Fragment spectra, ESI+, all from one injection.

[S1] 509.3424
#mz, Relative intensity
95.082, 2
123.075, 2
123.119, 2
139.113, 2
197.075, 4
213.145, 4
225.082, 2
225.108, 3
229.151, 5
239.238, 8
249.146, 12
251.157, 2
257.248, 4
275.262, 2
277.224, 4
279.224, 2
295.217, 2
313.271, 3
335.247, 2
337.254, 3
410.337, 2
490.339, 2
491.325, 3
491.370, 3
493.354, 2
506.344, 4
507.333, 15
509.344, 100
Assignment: Small ions: 139.113 C9H15O+. No confident formula. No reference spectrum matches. Eluted at 7.6 min.

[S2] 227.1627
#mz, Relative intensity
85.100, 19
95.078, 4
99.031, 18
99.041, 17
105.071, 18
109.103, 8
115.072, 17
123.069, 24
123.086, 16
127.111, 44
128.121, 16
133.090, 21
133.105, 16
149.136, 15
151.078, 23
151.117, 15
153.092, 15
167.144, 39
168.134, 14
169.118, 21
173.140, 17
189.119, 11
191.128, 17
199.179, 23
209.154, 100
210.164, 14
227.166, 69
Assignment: Ion formula probably C13H23O3+. Eluted at 7.8 min.

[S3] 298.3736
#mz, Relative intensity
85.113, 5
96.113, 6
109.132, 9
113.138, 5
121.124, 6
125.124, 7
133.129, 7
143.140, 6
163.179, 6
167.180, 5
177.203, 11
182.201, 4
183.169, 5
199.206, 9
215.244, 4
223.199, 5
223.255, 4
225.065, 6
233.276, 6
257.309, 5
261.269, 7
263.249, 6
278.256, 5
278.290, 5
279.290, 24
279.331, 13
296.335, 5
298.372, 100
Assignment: No confident formula. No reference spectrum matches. Eluted at 8.0 min.

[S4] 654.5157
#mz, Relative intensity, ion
99.071, 2, 
131.062, 3, 
133.088, 9, 
227.189, 3, 
228.167, 3, 
233.230, 3, 
277.227, 4, 
281.147, 2, 
309.180, 2, 
311.196, 2, 
311.292, 100, C20H39O2+
312.295, 21, 
313.300, 3, 
337.104, 7, 
337.277, 5, 
339.289, 6, C21H39O3+
340.293, 4, 
633.497, 6, 
634.509, 2, 
635.485, 3, 
637.414, 3, 
637.481, 7, 
638.496, 7, 
639.405, 3, 
649.429, 2, 
651.458, 7, 
652.473, 3, 
654.514, 51, precursor
Assignment: C34H72NO10+; most likely C34H68O10 as [M+NH4]+. No structure assigned. Eluted at 8.1 min.
Chance of each structure for C34H68O10 [M+NH4]+: CCCCCCCCCCCCCCCCCC(=O)OCCOCCOCCOCCOCCOCCOCCOCCO 48% | none of these 52%

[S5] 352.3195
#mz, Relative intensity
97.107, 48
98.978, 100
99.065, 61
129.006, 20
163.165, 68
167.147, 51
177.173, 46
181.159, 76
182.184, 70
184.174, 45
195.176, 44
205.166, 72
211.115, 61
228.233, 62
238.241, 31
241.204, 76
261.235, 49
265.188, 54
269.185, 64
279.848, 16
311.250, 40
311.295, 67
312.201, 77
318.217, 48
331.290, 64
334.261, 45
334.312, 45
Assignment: Ion formula probably C22H42NO2+. Eluted at 8.3 min.

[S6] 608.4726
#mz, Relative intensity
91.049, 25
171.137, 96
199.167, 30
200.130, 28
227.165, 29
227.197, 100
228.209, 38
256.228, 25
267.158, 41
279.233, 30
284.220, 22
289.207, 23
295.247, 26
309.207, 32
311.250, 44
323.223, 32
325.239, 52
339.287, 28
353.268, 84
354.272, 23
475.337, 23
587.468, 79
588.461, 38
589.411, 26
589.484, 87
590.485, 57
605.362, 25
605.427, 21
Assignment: The ion is C32H66NO9+. A better scan would help confirm this. Much of the strong signal is not assigned to this ion. Eluted at 8.3 min.

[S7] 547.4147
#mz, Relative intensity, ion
121.103, 7, C9H13+
171.139, 99, C10H19O2+
172.133, 12, 
180.108, 5, 
189.165, 5, C14H21+
199.165, 8, 
227.202, 100, C14H27O2+
228.184, 5, 
228.208, 8, 
251.157, 7, 
263.170, 6, 
267.193, 5, 
293.218, 5, 
295.221, 14, 
320.227, 5, 
321.214, 5, 
337.210, 5, 
379.278, 5, 
389.314, 5, 
421.303, 7, 
500.371, 5, 
505.461, 5, 
521.370, 6, 
543.202, 6, 
544.321, 5, 
545.146, 5, 
545.385, 18, 
545.456, 6, 
Assignment: [M+H]+ of C30H58O8; a weak lead is CCCCCCCCCCCC(=O)OCCOCCOCCOCCOCCOC(=O)CCCCCCC or something close to it. A better scan would help confirm this. Eluted at 8.4 min.
Chance of each structure for C30H58O8 [M+H]+: CCCCCCCCCCCC(=O)OCCOCCOCCOCCOCCOC(=O)CCCCCCC 61% | CCCCCCCCCCCC(=O)OCCOCCOCCOCCOCCOC(=O)C(CC)CCCC 7% | none of these 32%

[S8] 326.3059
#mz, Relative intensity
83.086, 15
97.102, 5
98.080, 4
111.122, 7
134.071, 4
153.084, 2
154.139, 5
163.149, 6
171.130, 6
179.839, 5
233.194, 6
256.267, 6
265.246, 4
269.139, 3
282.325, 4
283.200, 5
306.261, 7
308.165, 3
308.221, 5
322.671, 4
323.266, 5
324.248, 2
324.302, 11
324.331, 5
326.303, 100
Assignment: Ion formula probably C20H40NO2+. Eluted at 8.4 min.

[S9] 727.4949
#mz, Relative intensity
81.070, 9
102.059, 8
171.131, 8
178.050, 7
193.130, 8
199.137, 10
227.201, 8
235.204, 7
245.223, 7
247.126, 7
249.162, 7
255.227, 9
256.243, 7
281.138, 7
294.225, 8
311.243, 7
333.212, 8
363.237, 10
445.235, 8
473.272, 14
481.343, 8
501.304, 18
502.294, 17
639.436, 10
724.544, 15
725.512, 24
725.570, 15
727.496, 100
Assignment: Small ions: 81.070 C6H9+. No confident formula. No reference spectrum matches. Eluted at 8.9 min.

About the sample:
Species: Homo sapiens
MS platform: maXis
Material: skin swab
Treatment: decomposition of donor body outdoors
Clinical group: deceased
Extract: 80% methanol
Method: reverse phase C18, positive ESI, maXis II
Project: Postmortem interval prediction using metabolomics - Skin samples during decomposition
